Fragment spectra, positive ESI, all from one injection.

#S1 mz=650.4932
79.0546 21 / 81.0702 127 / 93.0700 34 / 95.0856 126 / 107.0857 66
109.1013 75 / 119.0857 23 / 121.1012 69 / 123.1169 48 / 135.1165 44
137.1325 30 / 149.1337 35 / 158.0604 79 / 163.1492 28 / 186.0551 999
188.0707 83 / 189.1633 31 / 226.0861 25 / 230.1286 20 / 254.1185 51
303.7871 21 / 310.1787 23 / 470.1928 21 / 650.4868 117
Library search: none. Candidate ion formulas, none certain: C45H64NO2+ (score 0.54, explains 90%). Top candidate: [M+NH4]+ of C45H60O2. Assuming C45H64NO2+: main product ions: 254.1185 C16H16NO2+, 188.0707 C11H10NO2+, 186.0551 C11H8NO2+, 158.0604 C10H8NO+, 135.1165 C10H15+, 123.1169 C9H15+, 109.1013 C8H13+, 107.0857 C8H11+, 95.0856 C7H11+, 81.0702 C6H9+. It comes off at 754 s.

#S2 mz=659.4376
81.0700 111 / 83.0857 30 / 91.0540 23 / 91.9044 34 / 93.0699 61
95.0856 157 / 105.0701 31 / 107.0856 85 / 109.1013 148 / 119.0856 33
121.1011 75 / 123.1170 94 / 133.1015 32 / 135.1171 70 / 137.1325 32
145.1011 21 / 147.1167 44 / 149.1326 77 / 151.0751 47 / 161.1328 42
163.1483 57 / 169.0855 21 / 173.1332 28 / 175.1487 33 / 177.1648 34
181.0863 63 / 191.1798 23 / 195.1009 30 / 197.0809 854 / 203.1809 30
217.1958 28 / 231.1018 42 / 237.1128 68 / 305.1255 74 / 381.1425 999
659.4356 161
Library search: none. No formula scored well. Small ions: 163.1483 C12H19+, 149.1326 C11H17+, 135.1171 C10H15+, 123.1170 C9H15+, 109.1013 C8H13+, 107.0856 C8H11+, 95.0856 C7H11+, 93.0699 C7H9+, 81.0700 C6H9+. It comes off at 761 s.

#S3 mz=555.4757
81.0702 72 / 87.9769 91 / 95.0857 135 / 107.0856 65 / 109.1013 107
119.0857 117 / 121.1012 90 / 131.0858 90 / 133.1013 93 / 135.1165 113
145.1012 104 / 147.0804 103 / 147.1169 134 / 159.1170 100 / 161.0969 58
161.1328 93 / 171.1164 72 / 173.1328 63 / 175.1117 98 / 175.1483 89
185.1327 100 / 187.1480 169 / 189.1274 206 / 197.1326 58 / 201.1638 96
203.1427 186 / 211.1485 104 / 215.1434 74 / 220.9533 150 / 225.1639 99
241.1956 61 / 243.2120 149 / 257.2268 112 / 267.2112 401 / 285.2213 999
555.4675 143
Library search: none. Candidate ion formulas, none certain: C37H63O3+ (score 0.23, explains 90%); C32H63N2O5+ (score 0.14, explains 90%). Small ions: 173.1328 C13H17+, 171.1164 C13H15+, 161.1328 C12H17+, 159.1170 C12H15+, 147.1169 C11H15+, 145.1012 C11H13+, 135.1165 C10H15+, 131.0858 C10H11+, 119.0857 C9H11+, 109.1013 C8H13+, 107.0856 C8H11+, 95.0857 C7H11+, 81.0702 C6H9+. It comes off at 757 s.

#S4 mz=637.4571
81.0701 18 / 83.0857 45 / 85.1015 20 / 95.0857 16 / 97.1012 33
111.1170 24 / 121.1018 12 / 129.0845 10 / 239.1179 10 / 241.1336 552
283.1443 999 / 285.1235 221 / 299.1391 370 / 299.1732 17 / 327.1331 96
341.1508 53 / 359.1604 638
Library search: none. Candidate ion formulas, none certain: C39H61N2O5+ (score 0.32, explains 98%). It comes off at 759 s.

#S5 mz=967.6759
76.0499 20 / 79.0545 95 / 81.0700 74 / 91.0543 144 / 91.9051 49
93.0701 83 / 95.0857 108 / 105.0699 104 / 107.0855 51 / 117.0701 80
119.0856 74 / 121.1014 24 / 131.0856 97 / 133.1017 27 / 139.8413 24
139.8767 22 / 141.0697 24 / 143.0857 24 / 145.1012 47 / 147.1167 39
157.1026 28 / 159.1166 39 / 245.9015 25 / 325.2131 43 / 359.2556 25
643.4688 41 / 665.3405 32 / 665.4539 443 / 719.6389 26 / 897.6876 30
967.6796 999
Tentative composition C63H92NaO6+. It comes off at 740 s.
Peaks: 79.0545: C6H7+ | 81.0700: C6H9+ | 91.0543: C7H7+ | 93.0701: C7H9+ | 95.0857: C7H11+ | 105.0699: C8H9+ | 107.0855: C8H11+ | 117.0701: C9H9+ | 119.0856: C9H11+ | 131.0856: C10H11+ | 141.0697: C11H9+ | 143.0857: C11H11+ | 145.1012: C11H13+ | 147.1167: C11H15+ | 159.1166: C12H15+ | 325.2131: C20H30NaO2+ | 359.2556: C21H36NaO3+ | 643.4688: C41H64NaO4+ | 665.4539: C43H62NaO4+ | 967.6796: precursor

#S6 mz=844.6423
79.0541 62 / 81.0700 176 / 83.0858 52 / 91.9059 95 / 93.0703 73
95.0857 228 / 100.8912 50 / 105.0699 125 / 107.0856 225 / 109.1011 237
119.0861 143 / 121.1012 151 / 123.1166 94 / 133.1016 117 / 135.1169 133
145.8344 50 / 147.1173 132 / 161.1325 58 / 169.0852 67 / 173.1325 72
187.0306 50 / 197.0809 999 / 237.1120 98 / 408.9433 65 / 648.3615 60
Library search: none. No formula scored well. Small ions: 173.1325 C13H17+, 161.1325 C12H17+, 147.1173 C11H15+, 135.1169 C10H15+, 123.1166 C9H15+, 119.0861 C9H11+, 109.1011 C8H13+, 107.0856 C8H11+, 105.0699 C8H9+, 95.0857 C7H11+, 93.0703 C7H9+, 83.0858 C6H11+, 81.0700 C6H9+, 79.0541 C6H7+. It comes off at 722 s.

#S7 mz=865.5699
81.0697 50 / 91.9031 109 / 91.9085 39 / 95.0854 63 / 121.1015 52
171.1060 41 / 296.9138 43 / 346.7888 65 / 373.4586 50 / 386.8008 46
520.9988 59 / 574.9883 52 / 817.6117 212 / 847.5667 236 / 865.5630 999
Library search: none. No formula scored well. Small ions: 95.0854 C7H11+, 81.0697 C6H9+. It comes off at 753 s.

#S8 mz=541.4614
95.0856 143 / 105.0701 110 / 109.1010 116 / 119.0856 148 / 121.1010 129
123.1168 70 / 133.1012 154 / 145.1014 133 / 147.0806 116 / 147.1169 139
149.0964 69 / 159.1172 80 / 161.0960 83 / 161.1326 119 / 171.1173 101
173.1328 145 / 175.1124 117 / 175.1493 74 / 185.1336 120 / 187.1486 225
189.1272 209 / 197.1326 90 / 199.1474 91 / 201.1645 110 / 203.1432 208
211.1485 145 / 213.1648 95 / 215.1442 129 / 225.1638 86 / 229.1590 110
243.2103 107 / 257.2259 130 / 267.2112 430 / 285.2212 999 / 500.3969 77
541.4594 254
Tentative composition C36H61O3+. (p = 0.61). It comes off at 723 s.
Peaks: 95.0856: C7H11+ | 105.0701: C8H9+ | 109.1010: C8H13+ | 119.0856: C9H11+ | 123.1168: C9H15+ | 145.1014: C11H13+ | 147.0806: C10H11O+ | 147.1169: C11H15+ | 149.0964: C10H13O+ | 159.1172: C12H15+ | 161.0960: C11H13O+ | 161.1326: C12H17+ | 171.1173: C13H15+ | 173.1328: C13H17+ | 175.1124: C12H15O+ | 185.1336: C14H17+ | 187.1486: C14H19+ | 189.1272: C13H17O+ | 197.1326: C15H17+ | 199.1474: C15H19+ | 201.1645: C15H21+ | 203.1432: C14H19O+ | 211.1485: C16H19+ | 213.1648: C16H21+ | 215.1442: C15H19O+ | 225.1638: C17H21+ | 229.1590: C16H21O+ | 243.2103: C18H27+ | 257.2259: C19H29+ | 267.2112: C20H27+ | 285.2212: C20H29O+ | 541.4594: precursor

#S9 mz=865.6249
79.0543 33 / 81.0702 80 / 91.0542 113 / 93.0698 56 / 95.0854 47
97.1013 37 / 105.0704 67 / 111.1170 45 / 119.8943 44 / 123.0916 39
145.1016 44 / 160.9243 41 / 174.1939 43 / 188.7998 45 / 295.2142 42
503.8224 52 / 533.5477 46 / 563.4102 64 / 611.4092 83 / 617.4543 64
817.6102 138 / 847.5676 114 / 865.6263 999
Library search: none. No formula scored well. Small ions: 145.1016 C11H13+, 123.0916 C7H11N2+, 111.1170 C8H15+, 105.0704 C8H9+, 97.1013 C7H13+, 95.0854 C7H11+, 93.0698 C7H9+, 91.0542 C7H7+, 81.0702 C6H9+, 79.0543 C6H7+. Possible markers: 91.0542 (benzyl or tropylium). It comes off at 736 s.

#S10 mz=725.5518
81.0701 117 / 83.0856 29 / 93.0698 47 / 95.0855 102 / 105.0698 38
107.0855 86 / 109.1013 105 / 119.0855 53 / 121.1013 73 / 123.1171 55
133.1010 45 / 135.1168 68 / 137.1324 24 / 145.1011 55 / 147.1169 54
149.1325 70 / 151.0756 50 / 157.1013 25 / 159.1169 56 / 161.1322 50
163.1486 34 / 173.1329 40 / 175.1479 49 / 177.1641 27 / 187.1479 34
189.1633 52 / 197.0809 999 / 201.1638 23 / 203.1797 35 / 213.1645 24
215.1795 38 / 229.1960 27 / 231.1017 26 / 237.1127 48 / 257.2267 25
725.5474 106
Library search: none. Candidate ion formulas, none certain: C49H73O4+ (score 0.50, explains 100%). Small ions: 159.1169 C12H15+, 149.1325 C11H17+, 147.1169 C11H15+, 145.1011 C11H13+, 135.1168 C10H15+, 123.1171 C9H15+, 119.0855 C9H11+, 109.1013 C8H13+, 107.0855 C8H11+, 95.0855 C7H11+, 81.0701 C6H9+. It comes off at 737 s.

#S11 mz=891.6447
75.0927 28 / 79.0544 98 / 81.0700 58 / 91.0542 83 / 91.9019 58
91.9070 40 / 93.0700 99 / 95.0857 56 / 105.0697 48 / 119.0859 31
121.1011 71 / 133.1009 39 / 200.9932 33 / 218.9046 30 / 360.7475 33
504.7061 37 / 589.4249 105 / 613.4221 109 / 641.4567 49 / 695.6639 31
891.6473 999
Likely formula C57H88O6 ([M+Na]+, ion C57H88NaO6+). Likely class: Glycerolipids. (p = 0.82). It comes off at 723 s.
Peaks: 79.0544: C6H7+ | 81.0700: C6H9+ | 91.0542: C7H7+ | 93.0700: C7H9+ | 95.0857: C7H11+ | 105.0697: C8H9+ | 119.0859: C9H11+ | 613.4221: C39H58NaO4+ | 891.6473: precursor

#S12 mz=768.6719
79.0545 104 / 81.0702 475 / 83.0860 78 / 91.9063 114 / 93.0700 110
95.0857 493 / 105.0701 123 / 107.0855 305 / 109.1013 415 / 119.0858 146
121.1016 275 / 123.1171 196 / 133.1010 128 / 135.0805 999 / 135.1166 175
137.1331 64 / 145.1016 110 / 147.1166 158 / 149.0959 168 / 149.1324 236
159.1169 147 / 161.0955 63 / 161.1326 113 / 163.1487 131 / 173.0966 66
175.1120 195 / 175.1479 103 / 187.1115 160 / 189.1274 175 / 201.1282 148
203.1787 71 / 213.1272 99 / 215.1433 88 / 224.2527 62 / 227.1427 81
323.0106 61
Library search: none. No formula scored well. Small ions: 163.1487 C12H19+, 161.1326 C12H17+, 159.1169 C12H15+, 149.1324 C11H17+, 149.0959 C10H13O+, 147.1166 C11H15+, 145.1016 C11H13+, 137.1331 C10H17+, 135.1166 C10H15+, 135.0805 C9H11O+, 123.1171 C9H15+, 119.0858 C9H11+, 109.1013 C8H13+, 107.0855 C8H11+, 105.0701 C8H9+, 95.0857 C7H11+, 93.0700 C7H9+, 83.0860 C6H11+, 81.0702 C6H9+, 79.0545 C6H7+. It comes off at 753 s.

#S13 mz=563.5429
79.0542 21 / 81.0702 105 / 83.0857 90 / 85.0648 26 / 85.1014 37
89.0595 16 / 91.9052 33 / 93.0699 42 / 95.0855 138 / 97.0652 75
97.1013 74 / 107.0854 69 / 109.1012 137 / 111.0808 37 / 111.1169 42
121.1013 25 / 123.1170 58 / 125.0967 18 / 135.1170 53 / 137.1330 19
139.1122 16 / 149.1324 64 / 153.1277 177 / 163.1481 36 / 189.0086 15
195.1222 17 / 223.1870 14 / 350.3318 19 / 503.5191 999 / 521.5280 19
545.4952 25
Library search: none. No formula scored well. Small ions: 153.1277 C10H17O+, 149.1324 C11H17+, 135.1170 C10H15+, 123.1170 C9H15+, 109.1012 C8H13+, 107.0854 C8H11+, 97.1013 C7H13+, 97.0652 C6H9O+, 95.0855 C7H11+, 83.0857 C6H11+, 81.0702 C6H9+. It comes off at 730 s.

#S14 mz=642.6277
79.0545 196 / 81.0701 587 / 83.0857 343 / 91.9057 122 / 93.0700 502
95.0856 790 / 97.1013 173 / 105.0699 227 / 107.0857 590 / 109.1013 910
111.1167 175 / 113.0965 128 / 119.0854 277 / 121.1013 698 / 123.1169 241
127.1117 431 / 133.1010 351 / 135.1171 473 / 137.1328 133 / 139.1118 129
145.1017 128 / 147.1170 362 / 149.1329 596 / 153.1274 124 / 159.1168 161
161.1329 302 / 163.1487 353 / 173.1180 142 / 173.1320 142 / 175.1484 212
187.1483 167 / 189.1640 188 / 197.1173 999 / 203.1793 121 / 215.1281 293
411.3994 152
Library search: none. No formula scored well. Small ions: 173.1320 C13H17+, 173.1180 C9H17O3+, 163.1487 C12H19+, 161.1329 C12H17+, 159.1168 C12H15+, 153.1274 C10H17O+, 149.1329 C11H17+, 147.1170 C11H15+, 145.1017 C11H13+, 139.1118 C9H15O+, 137.1328 C10H17+, 135.1171 C10H15+, 127.1117 C8H15O+, 123.1169 C9H15+, 119.0854 C9H11+, 113.0965 C7H13O+, 111.1167 C8H15+, 109.1013 C8H13+, 107.0857 C8H11+, 105.0699 C8H9+, 97.1013 C7H13+, 95.0856 C7H11+, 93.0700 C7H9+, 83.0857 C6H11+, 81.0701 C6H9+, 79.0545 C6H7+. It comes off at 733 s.

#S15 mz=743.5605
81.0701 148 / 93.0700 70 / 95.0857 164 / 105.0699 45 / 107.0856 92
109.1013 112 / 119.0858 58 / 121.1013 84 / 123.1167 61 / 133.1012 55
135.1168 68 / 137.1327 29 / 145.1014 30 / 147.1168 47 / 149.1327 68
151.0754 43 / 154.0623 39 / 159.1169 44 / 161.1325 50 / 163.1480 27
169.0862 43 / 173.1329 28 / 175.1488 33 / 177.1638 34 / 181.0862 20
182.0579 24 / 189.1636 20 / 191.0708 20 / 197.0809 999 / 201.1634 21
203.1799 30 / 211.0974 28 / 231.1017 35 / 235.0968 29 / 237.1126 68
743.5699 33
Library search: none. Candidate ion formulas, none certain: C49H75O5+ (score 0.79, explains 100%). Top candidate: [M+H]+ of C49H74O5. Assuming C49H75O5+: assigned ions: 237.1126 C13H17O4+, 197.0809 C10H13O4+, 169.0862 C9H13O3+, 161.1325 C12H17+, 159.1169 C12H15+, 151.0754 C9H11O2+, 149.1327 C11H17+, 147.1168 C11H15+, 135.1168 C10H15+, 123.1167 C9H15+, 119.0858 C9H11+, 109.1013 C8H13+, 107.0856 C8H11+, 105.0699 C8H9+, 95.0857 C7H11+, 93.0700 C7H9+, 81.0701 C6H9+. It comes off at 737 s.

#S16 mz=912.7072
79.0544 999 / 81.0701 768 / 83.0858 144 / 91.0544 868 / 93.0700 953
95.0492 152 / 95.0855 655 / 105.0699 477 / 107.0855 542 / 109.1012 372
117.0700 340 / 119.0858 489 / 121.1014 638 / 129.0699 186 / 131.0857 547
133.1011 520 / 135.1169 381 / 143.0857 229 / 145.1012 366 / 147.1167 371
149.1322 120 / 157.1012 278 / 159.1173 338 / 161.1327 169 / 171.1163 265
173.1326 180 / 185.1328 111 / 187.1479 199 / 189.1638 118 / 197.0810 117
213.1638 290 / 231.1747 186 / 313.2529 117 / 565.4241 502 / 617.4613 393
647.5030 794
Tentative composition C59H94NO6+. It comes off at 764 s.
Peaks: 79.0544: C6H7+ | 81.0701: C6H9+ | 83.0858: C6H11+ | 91.0544: C7H7+ | 93.0700: C7H9+ | 95.0492: C6H7O+ | 95.0855: C7H11+ | 105.0699: C8H9+ | 107.0855: C8H11+ | 109.1012: C8H13+ | 117.0700: C9H9+ | 119.0858: C9H11+ | 129.0699: C10H9+ | 131.0857: C10H11+ | 135.1169: C10H15+ | 143.0857: C11H11+ | 145.1012: C11H13+ | 147.1167: C11H15+ | 149.1322: C11H17+ | 157.1012: C12H13+ | 159.1173: C12H15+ | 161.1327: C12H17+ | 171.1163: C13H15+ | 173.1326: C13H17+ | 185.1328: C14H17+ | 187.1479: C14H19+ | 189.1638: C14H21+ | 197.0810: C10H13O4+ | 213.1638: C16H21+ | 231.1747: C16H23O+ | 313.2529: C22H33O+ | 565.4241: C37H57O4+ | 647.5030: C43H67O4+

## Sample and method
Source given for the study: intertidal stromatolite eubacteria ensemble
Instrument: Q Exactive
Preparation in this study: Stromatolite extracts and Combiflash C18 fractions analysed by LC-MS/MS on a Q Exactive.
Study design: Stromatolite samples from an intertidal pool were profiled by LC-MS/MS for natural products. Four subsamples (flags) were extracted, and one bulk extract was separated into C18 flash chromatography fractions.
Setting: intertidal pool
Project: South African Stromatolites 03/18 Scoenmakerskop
